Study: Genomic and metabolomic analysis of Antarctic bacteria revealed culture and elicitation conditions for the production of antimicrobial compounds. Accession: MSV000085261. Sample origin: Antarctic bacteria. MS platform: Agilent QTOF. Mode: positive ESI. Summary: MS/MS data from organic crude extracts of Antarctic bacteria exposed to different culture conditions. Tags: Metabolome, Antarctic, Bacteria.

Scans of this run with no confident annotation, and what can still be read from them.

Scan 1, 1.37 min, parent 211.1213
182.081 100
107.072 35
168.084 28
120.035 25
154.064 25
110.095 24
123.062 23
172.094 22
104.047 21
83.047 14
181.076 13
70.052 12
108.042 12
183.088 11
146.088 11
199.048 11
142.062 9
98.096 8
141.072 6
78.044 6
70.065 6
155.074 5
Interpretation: C14H15N2+; most likely C14H14N2 as [M+H]+. No structure assigned.

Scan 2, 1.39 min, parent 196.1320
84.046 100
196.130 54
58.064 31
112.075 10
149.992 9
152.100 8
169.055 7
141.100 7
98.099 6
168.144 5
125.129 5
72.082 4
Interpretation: Tentative formulas, best first: C11H18NO2+, score 0.72. The first would be C11H17NO2 as [M+H]+. If C11H18NO2+: assigned ions: 112.075 C6H10NO+, 84.046 C4H6NO+, 72.082 C4H10N+, 58.064 C3H8N+.

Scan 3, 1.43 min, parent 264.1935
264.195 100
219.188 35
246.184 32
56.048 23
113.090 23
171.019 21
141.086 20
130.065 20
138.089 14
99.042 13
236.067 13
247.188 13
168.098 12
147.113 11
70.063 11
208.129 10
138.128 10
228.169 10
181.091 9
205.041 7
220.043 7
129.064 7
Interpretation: The ion is C16H26NO2+. A better scan would help confirm this.

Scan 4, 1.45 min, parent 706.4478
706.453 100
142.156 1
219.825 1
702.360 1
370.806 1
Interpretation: Ion formula probably C39H64NO10+. A better scan would help confirm this.

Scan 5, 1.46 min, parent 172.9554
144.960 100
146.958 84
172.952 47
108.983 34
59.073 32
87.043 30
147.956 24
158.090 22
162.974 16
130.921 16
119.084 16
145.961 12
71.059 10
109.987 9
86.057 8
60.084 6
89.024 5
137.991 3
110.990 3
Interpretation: Reads as inorganic or metal-containing ion.

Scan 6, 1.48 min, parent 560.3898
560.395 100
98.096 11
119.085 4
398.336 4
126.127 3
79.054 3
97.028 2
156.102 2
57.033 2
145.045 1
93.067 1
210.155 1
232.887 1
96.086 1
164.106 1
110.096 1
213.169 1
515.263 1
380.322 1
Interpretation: C33H54NO6+; most likely C33H53NO6 as [M+H]+. No structure assigned. Class: Steroids and steroid derivatives.
Assigned peaks: m/z 57.033 C3H5O+; m/z 79.054 C6H7+; m/z 97.028 C5H5O2+; m/z 98.096 C6H12N+; m/z 110.096 C7H12N+; m/z 119.085 C9H11+; m/z 126.127 C8H16N+; m/z 156.102 C8H14NO2+; m/z 164.106 C10H14NO+; m/z 560.395 C33H54NO6+ precursor

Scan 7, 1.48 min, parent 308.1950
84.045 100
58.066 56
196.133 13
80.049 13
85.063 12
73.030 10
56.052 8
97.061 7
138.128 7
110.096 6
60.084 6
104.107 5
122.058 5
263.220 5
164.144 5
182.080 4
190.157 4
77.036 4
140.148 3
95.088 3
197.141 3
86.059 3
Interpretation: Ion formula probably C16H26N3O3+.
Assigned peaks: m/z 58.066 C3H8N+; m/z 80.049 C5H6N+; m/z 84.045 C4H6NO+; m/z 104.107 C5H14NO+; m/z 110.096 C7H12N+ loss of C9H14N2O3; m/z 122.058 C7H8NO+ loss of C9H18N2O2; m/z 138.128 C9H16N+ loss of C7H10N2O3; m/z 164.144 C11H18N+ loss of C5H8N2O3; m/z 182.080 C9H12NO3+ loss of C7H14N2; m/z 190.157 C13H20N+ loss of C3H6N2O3; m/z 196.133 C11H18NO2+ loss of C5H8N2O

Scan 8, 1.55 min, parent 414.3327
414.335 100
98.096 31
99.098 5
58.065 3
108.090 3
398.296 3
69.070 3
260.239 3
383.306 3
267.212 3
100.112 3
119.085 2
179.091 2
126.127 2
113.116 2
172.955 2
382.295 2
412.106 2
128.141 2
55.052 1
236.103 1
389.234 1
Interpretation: Ion formula probably C27H44NO2+. A better scan would help confirm this.
Ranked candidates for C27H43NO2 [M+H]+: Veralkamine, CC1CCC(C(C)C2(C)C3=CCC4C(CC=C5CC(O)CCC54C)C3CC2O)NC1 (0.14); Petiline, CC1CCC(C(C)C2CCC3C4CC(=O)C5CC(O)CCC5(C)C4CCC23C)=NC1 (0.04); something else (0.82)
Assigned peaks: m/z 58.065 C3H8N+; m/z 69.070 C5H9+; m/z 98.096 C6H12N+; m/z 100.112 C6H14N+; m/z 119.085 C9H11+; m/z 126.127 C8H16N+; m/z 128.141 C8H18N+; m/z 260.239 C18H30N+ loss of C9H14O2; m/z 267.212 C20H27+ loss of C7H17NO2; m/z 414.335 C27H44NO2+ precursor

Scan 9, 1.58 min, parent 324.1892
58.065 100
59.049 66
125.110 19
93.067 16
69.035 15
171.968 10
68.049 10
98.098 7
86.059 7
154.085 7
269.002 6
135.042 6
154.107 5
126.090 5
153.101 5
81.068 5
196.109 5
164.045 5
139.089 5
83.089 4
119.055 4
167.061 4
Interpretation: Small ions: 86.059 C4H8NO+, 59.049 C3H7O+, 58.065 C3H8N+.

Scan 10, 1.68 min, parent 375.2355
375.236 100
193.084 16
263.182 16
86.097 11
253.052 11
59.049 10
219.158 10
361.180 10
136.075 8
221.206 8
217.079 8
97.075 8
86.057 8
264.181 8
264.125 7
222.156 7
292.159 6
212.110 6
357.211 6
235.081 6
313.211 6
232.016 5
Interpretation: Small ions: 86.097 C5H12N+, 59.049 C3H7O+.

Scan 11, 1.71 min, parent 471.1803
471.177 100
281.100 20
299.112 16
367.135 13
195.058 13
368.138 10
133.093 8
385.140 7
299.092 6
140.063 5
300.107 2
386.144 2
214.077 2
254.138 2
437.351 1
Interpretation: Likely CC(O)CC(=O)OC(C)CC(=O)OC(C)CC(=O)OC(C)CC(=O)OC(C)CC(=O)O (C20H32O11, [M+Na]+). Class: Carboxylic acids and derivatives.
Ranked candidates for C20H32O11 [M+Na]+: CC(O)CC(=O)OC(C)CC(=O)OC(C)CC(=O)OC(C)CC(=O)OC(C)CC(=O)O (0.74); something else (0.26)
Assigned peaks: m/z 299.092 C17H15O5+ loss of C3H17NaO6; m/z 471.177 C20H32NaO11+ precursor

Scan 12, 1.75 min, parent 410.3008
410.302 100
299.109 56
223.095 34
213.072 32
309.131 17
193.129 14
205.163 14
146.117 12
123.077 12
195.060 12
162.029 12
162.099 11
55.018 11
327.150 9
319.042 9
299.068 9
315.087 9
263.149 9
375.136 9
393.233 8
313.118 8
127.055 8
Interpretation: Ion formula probably C27H40NO2+. A better scan would help confirm this. Some main peaks are unassigned, so the spectrum may be mixed.

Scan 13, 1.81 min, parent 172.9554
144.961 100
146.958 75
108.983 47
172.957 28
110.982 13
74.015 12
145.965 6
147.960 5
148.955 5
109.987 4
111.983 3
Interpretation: Ion formula probably C7H3Cl2O+. May be an in-source fragment.
Assigned peaks: m/z 144.961 C6H3Cl2+ loss of CO; m/z 172.957 C7H3Cl2O+ precursor

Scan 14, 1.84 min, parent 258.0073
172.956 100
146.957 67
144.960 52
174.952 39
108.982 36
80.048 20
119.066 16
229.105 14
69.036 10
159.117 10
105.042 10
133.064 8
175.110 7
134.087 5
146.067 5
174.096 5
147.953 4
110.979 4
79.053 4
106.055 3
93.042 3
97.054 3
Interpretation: C11H10Cl2NO2+; most likely C11H9Cl2NO2 as [M+H]+. No structure assigned.
Ranked candidates for C11H9Cl2NO2 [M+H]+: 1-(2,4-dichlorobenzoyl)pyrrolidin-2-one, O=C1CCCN1C(=O)c1ccc(Cl)cc1Cl (0.18); 1-(3,4-dichlorobenzoyl)pyrrolidin-2-one, O=C1CCCN1C(=O)c1ccc(Cl)c(Cl)c1 (0.05); something else (0.77)
Assigned peaks: m/z 80.048 C5H6N+ loss of C6H4Cl2O2; m/z 133.064 C9H9O+ loss of C2HCl2NO; m/z 144.960 C6H3Cl2+ loss of C5H7NO2; m/z 172.956 C7H3Cl2O+ loss of C4H7NO

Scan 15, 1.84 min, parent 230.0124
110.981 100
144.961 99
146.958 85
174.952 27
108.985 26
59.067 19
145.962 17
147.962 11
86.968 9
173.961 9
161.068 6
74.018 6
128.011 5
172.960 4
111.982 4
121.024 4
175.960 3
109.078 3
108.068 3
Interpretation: Ion formula probably C10H10Cl2NO+. A better scan would help confirm this. Some main peaks are unassigned, so the spectrum may be mixed.

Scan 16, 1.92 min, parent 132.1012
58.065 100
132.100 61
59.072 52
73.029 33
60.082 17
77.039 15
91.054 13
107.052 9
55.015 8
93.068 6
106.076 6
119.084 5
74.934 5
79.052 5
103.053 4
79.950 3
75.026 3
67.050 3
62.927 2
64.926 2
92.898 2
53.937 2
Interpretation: The ion is C6H14NO2+. A better scan would help confirm this.
Ranked candidates: (2-hydroxy-3-oxopropyl)-trimethylazanium, C[N+](C)(C)CC(O)C=O as [M]+ (0.17); Beta-alanine betaine, C[N+](C)(C)CCC(=O)[O-] as [M+H]+ (0.13); something else (0.70)
Assigned peaks: m/z 58.065 C3H8N+ loss of C3H6O2; m/z 60.082 C3H10N+ loss of C3H4O2; m/z 73.029 C3H5O2+ loss of C3H9N; m/z 79.052 C6H7+ loss of 2 H2O + NH3; m/z 132.100 C6H14NO2+ precursor

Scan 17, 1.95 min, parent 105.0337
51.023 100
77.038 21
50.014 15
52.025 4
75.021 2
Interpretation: Ion formula probably C7H5O+.
Ranked candidates for C7H4O [M+H]+: bicyclo[4.1.0]hepta-1,3,5-trien-7-one, O=c1c2ccccc12 (0.15); C#CC=CC#CC=O (in silico) (0.06); bicyclo[2.2.0]hexa-1(4),2,5-triene-2-carbaldehyde, O=Cc1cc2ccc1=2 (0.03); something else (0.76)
Assigned peaks: m/z 51.023 C4H3+ loss of C3H2O; m/z 77.038 C6H5+ loss of CO

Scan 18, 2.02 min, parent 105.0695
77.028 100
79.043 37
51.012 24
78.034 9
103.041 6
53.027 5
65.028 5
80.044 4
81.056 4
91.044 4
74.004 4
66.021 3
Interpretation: Ion formula probably C8H9+. A better scan would help confirm this. Some main peaks are unassigned, so the spectrum may be mixed.

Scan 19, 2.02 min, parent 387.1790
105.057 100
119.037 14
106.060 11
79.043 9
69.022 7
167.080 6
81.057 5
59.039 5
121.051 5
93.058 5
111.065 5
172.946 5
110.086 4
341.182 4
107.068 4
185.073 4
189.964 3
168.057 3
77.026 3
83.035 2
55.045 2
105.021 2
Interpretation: Ion formula probably C22H27O6+. A better scan would help confirm this. Some main peaks are unassigned, so the spectrum may be mixed.

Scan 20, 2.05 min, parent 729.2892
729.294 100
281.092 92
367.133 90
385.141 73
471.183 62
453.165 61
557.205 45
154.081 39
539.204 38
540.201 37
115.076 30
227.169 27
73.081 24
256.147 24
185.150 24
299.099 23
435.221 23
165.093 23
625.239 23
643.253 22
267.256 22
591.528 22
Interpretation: C32H50NaO17+; most likely C32H50O17 as [M+Na]+. No structure assigned. Class: Carboxylic acids and derivatives. A better scan would help confirm this.
Ranked candidates for C32H50O17 [M+Na]+: CC(O)CC(=O)OC(C)CC(=O)OC(C)CC(=O)OC(C)CC(=O)OC(C)CC(=O)OC(C)CC(=O)OC(C)CC(=O)OC(C)CC(=O)O (in silico) (0.21); something else (0.79)
Assigned peaks: m/z 115.076 C6H11O2+; m/z 299.099 C10H19O10+; m/z 539.204 C24H36NaO12+ loss of C8H14O5; m/z 625.239 C28H42NaO14+ loss of C4H8O3; m/z 729.294 C32H50NaO17+ precursor

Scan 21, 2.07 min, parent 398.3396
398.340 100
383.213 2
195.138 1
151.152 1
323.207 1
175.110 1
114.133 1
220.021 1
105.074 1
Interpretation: The ion is C27H44NO+. A better scan would help confirm this.

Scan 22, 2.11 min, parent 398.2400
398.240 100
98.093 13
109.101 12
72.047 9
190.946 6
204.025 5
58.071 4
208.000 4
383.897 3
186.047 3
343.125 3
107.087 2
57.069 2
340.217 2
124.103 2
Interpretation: The ion is C21H33N3NaO3+. Another ion of the same compound would help confirm this.
